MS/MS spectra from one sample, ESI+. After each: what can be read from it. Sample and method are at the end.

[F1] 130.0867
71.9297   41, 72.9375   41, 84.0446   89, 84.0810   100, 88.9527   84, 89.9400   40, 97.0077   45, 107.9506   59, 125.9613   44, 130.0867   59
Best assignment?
Ion C6H12NO2+, likely [M+H]+ of C6H11NO2; structure open. Retention time: 0.1 min.

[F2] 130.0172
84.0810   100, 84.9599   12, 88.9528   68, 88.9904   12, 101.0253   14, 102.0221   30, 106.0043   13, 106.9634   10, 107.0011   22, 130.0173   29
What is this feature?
Mass differences fit CO to 102.0221, C2H7N to 84.9599. No formula scored well. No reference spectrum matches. Retention time: 0.2 min.

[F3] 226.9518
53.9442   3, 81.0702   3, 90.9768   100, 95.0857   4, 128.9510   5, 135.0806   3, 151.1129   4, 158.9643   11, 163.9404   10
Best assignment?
Reads as inorganic or metal-containing ion. Retention time: 0.2 min.

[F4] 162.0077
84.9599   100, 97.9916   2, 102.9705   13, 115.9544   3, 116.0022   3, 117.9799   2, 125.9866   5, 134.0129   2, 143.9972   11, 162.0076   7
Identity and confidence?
Reads as inorganic or metal-containing ion. Retention time: 0.2 min.

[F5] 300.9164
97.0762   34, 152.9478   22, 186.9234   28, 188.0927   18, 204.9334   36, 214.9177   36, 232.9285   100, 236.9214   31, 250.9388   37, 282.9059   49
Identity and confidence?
Reads as inorganic or metal-containing ion. Retention time: 0.2 min.

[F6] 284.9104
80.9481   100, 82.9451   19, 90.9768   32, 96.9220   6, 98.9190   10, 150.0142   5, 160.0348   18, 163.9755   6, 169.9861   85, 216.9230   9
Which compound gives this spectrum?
Reads as salt cluster ion (C3H3O6ClNa5+). This scan alone may not settle the call. Retention time: 0.2 min.

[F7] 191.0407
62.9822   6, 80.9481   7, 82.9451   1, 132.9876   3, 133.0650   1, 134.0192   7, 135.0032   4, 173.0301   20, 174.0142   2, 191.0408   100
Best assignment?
Mass differences fit H2O to 173.0301. No formula scored well. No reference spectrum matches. Retention time: 0.3 min.

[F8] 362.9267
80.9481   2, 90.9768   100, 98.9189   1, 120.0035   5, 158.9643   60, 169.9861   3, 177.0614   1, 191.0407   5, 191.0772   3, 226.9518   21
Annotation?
Reads as salt cluster ion (C5H5O10Na6+). Retention time: 0.2 min.

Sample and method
Species: Homo sapiens
Mass spectrometer: Q Exactive
This injection: material: serum
Data set: U19 T1000 Serum Untargeted Metabolomics
